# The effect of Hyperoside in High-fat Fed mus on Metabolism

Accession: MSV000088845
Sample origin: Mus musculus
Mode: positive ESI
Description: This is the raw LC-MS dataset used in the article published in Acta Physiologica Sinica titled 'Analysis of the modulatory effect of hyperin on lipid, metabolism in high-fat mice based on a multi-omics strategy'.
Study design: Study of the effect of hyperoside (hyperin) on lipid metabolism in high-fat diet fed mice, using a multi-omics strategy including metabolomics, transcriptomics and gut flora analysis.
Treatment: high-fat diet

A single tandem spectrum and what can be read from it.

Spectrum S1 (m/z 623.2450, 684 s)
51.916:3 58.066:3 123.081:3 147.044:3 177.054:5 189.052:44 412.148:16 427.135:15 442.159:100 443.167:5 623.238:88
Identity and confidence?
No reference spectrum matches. Formula candidates: C32H40NaO11+ (86% of fragment height). Top candidate: [M+Na]+ of C32H40O11.
